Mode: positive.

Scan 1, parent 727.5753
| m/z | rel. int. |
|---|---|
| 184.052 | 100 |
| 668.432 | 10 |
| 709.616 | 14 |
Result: C41H80N2O6P+; most likely C41H79N2O6P as [M+H]+. No structure assigned. This scan alone may not settle the call. tR 17.2 min.

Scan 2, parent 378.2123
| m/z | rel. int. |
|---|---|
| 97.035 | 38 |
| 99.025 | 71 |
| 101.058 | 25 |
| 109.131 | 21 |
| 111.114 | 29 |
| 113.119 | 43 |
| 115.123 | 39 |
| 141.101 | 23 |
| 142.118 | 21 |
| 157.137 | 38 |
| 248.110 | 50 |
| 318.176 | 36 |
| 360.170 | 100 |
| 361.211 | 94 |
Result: By mass alone: 115.123 C6H15N2+. tR 16.7 min.

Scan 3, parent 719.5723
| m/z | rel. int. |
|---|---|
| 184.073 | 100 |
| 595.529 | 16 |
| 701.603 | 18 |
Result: A weak lead: SM 34:1;O3, C39H79N2O7P, [M+H]+. This scan alone may not settle the call. tR 17.6 min.
Assigned peaks: m/z 184.073 C5H15NO4P+

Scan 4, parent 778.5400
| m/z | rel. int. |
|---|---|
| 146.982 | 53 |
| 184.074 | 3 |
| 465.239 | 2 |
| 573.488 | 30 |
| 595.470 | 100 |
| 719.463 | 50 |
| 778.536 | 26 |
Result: Best ion formula, uncertain: C42H78NNaO8P+. Class: Glycerophospholipids. tR 17.6 min.
Assigned peaks: m/z 778.536 C42H78NNaO8P+ (precursor) | m/z 719.463 C39H69NaO8P+ loss of C3H9N | m/z 146.982 C2H5NaO4P+

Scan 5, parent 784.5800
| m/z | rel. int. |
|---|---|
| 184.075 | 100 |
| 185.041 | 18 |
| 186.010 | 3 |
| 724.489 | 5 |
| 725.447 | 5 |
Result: A weak lead: PC 36:3, C44H82NO8P, [M+H]+. This scan alone may not settle the call. tR 18.0 min.
Assigned peaks: m/z 184.075 C12H10NO+

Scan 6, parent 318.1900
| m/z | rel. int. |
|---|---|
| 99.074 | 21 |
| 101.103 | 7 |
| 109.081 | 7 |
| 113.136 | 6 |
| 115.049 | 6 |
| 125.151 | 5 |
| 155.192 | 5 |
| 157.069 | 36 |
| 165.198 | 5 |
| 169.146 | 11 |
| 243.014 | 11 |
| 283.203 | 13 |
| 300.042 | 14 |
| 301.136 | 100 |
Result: The ion is C15H28NO6+. This scan alone may not settle the call. Much of the strong signal is not assigned to this ion. tR 16.4 min.

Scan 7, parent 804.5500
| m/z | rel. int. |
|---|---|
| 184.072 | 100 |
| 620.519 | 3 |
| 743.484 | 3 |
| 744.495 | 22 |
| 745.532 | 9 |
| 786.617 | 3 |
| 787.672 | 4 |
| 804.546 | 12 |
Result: Best ion formula, uncertain: C46H79NO8P+. This scan alone may not settle the call. tR 16.6 min.

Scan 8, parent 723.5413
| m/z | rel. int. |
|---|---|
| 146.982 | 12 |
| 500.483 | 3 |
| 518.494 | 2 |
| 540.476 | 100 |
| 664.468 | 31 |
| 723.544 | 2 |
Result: A weak lead: SM 34:2;O2, C39H77N2O6P, [M+Na]+. tR 16.6 min.
Assigned peaks: m/z 723.544 C39H77N2NaO6P+ (precursor) | m/z 664.468 C36H68NNaO6P+ loss of C3H9N | m/z 146.982 C2H5NaO4P+

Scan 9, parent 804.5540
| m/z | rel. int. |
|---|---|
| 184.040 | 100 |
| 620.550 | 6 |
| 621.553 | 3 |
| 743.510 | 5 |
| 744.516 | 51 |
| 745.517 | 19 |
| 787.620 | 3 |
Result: Best ion formula, uncertain: C44H80NNaO8P+. This scan alone may not settle the call. tR 17.2 min.
Assigned peaks: m/z 184.040 C11H6NO2+

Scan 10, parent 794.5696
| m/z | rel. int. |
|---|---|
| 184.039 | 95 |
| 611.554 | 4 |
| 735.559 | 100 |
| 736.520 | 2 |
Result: Best ion formula, uncertain: C45H81NO8P+. tR 18.1 min.
Assigned peaks: m/z 735.559 C43H78NO6P+• | m/z 184.039 C11H6NO2+

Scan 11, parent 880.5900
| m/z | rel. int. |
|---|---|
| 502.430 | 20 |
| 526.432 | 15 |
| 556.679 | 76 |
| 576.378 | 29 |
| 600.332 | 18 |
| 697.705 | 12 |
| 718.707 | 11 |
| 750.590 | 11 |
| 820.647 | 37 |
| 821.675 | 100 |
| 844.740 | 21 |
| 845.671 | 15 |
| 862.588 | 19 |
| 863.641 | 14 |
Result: Best ion formula, uncertain: C45H87NO13P+. This scan alone may not settle the call. Much of the strong signal is not assigned to this ion. tR 17.3 min.

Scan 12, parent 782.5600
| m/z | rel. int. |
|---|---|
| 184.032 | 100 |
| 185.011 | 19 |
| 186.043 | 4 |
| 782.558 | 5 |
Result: Best ion formula, uncertain: C44H79NO8P+. The selected precursor is its M+2 isotope peak. tR 16.9 min.

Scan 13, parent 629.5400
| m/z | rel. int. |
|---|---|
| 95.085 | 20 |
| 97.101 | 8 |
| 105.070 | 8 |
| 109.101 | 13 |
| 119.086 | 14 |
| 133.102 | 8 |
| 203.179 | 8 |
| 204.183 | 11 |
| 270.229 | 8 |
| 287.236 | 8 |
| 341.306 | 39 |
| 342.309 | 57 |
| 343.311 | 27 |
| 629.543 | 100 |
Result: Best ion formula, uncertain: C41H71O4+. The selected precursor is its M+2 isotope peak. tR 17.0 min.

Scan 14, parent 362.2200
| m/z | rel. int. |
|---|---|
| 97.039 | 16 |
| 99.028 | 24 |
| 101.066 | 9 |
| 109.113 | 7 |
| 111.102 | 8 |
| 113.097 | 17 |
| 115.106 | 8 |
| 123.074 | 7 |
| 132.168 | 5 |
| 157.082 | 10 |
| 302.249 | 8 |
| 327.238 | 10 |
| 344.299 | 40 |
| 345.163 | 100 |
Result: By mass alone: 113.097 C7H13O+, 97.039 C4H5N2O+. tR 16.7 min.

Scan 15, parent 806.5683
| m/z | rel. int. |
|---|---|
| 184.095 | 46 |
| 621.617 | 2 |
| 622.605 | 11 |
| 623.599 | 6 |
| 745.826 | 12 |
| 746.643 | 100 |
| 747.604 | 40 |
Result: Best ion formula, uncertain: C46H81NO8P+. This scan alone may not settle the call. tR 17.8 min.

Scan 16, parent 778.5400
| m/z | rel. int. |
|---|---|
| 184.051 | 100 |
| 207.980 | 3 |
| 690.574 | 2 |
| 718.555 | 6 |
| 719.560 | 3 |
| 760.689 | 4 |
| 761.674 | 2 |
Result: A weak lead: PC 36:6, C44H76NO8P, [M+H]+. This scan alone may not settle the call. tR 16.3 min.

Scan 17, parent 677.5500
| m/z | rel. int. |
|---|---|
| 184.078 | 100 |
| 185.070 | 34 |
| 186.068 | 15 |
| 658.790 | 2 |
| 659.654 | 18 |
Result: Best ion formula, uncertain: C37H76N2O6P+. The selected precursor is its M+2 isotope peak. tR 16.2 min.

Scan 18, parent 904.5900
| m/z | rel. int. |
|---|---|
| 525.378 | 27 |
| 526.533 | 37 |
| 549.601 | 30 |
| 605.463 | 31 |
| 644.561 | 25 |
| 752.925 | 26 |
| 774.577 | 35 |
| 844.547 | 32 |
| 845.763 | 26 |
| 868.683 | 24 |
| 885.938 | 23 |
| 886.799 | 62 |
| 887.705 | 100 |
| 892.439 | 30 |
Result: Best ion formula, uncertain: C47H87NO13P+. tR 16.9 min.

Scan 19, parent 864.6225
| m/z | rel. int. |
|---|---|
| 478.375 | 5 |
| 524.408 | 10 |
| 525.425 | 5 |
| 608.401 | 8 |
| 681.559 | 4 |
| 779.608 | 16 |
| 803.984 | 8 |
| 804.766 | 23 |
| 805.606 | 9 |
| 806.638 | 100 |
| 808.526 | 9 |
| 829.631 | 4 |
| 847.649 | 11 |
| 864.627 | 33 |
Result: Best ion formula, uncertain: C46H90NO11S+. This scan alone may not settle the call. tR 17.4 min.
Assigned peaks: m/z 864.627 C46H90NO11S+ (precursor) | m/z 806.638 C44H88NO11+ loss of C2H2S | m/z 779.608 C43H87O9S+ loss of C3H3NO2 | m/z 608.401 C30H58NO11+ | m/z 524.408 C31H56O6+• | m/z 478.375 C25H52NO7+

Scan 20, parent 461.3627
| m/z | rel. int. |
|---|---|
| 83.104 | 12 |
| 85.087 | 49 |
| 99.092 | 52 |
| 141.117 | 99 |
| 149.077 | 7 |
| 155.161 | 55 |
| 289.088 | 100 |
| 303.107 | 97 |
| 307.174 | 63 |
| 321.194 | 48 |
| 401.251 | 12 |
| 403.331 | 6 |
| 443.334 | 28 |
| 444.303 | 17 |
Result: Best ion formula, uncertain: C29H49O4+. This scan alone may not settle the call. Much of the strong signal is not assigned to this ion. tR 16.3 min.

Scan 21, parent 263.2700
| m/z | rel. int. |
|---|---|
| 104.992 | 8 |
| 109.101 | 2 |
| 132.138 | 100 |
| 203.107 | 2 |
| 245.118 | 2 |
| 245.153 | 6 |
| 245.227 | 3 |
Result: Best ion formula, uncertain: C14H35N2O2+. tR 15.8 min.
Assigned peaks: m/z 132.138 C7H18NO+ loss of C7H17NO

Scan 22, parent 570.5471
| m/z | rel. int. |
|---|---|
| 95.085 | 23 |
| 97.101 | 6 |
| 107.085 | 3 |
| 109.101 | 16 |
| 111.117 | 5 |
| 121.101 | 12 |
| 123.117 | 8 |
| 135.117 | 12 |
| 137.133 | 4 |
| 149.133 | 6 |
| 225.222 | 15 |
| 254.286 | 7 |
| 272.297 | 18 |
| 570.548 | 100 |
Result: By mass alone: 149.133 C11H17+, 137.133 C10H17+, 135.117 C10H15+, 123.117 C9H15+, 121.101 C9H13+, 111.117 C8H15+, 109.101 C8H13+, 107.085 C8H11+, 97.101 C7H13+, 95.085 C7H11+. tR 15.8 min.

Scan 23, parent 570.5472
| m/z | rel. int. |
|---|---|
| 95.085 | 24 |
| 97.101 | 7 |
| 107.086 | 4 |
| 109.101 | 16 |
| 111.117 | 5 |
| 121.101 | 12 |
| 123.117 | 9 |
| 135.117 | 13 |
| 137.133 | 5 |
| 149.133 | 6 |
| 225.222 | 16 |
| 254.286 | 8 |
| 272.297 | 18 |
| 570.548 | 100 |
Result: By mass alone: 149.133 C11H17+, 137.133 C10H17+, 135.117 C10H15+, 123.117 C9H15+, 121.101 C9H13+, 111.117 C8H15+, 109.101 C8H13+, 107.086 C8H11+, 97.101 C7H13+, 95.085 C7H11+. tR 16.2 min.

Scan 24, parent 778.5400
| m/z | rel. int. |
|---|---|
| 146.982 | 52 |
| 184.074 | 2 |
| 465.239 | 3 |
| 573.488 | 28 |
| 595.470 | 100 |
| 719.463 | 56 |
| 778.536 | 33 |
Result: Best ion formula, uncertain: C42H78NNaO8P+. tR 17.2 min.
Assigned peaks: m/z 778.536 C42H78NNaO8P+ (precursor) | m/z 719.463 C39H69NaO8P+ loss of C3H9N | m/z 146.982 C2H5NaO4P+

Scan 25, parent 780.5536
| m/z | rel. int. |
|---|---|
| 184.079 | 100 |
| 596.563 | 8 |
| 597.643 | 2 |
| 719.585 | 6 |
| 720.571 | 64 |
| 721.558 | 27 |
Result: Best ion formula, uncertain: C44H79NO8P+. This scan alone may not settle the call. tR 17.2 min.

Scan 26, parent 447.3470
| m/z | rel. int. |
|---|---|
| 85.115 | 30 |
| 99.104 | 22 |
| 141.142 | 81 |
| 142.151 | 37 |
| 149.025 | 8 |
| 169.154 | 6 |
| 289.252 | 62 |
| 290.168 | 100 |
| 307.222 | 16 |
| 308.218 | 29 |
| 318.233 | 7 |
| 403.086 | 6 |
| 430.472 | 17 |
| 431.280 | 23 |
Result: Best ion formula, uncertain: C28H47O4+. Much of the strong signal is not assigned to this ion. tR 16.7 min.

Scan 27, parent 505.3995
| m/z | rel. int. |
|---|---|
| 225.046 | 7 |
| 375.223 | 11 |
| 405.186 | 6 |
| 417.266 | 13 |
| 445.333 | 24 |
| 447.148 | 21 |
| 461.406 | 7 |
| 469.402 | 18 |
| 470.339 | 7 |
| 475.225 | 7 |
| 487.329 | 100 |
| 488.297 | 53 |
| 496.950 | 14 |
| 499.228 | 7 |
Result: The ion is C30H53N2O4+. This scan alone may not settle the call. tR 16.1 min.

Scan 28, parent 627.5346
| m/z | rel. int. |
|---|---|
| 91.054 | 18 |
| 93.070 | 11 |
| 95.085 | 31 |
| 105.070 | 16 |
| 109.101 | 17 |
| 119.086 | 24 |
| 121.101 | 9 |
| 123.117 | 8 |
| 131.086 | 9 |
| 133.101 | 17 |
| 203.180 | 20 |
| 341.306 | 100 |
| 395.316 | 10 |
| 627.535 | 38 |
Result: Best ion formula, uncertain: C41H71O4+. tR 17.2 min.
Assigned peaks: m/z 627.535 C41H71O4+ (precursor) | m/z 395.316 C24H43O4+ | m/z 341.306 C21H41O3+ | m/z 203.180 C15H23+ | m/z 133.101 C10H13+ | m/z 131.086 C10H11+ | m/z 123.117 C9H15+ | m/z 121.101 C9H13+ | m/z 119.086 C9H11+ | m/z 109.101 C8H13+ | m/z 105.070 C8H9+ | m/z 95.085 C7H11+ | m/z 93.070 C7H9+ | m/z 91.054 C7H7+

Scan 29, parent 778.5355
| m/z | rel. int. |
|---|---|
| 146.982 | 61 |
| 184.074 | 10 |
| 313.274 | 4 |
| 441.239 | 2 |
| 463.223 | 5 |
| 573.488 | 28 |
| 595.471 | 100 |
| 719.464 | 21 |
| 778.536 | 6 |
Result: Best ion formula, uncertain: C42H78NNaO8P+. tR 18.0 min.
Assigned peaks: m/z 778.536 C42H78NNaO8P+ (precursor) | m/z 719.464 C39H69NaO8P+ loss of C3H9N | m/z 463.223 C23H37NaO6P+ | m/z 146.982 C2H5NaO4P+

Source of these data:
Mass spectrometer: LTQ Velos ETD
Preparation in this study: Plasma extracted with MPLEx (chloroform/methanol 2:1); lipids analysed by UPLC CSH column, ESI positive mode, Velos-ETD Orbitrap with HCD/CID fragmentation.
Method: LC-MS/MS lipidomics, positive mode
Run type: pooled QC
Study: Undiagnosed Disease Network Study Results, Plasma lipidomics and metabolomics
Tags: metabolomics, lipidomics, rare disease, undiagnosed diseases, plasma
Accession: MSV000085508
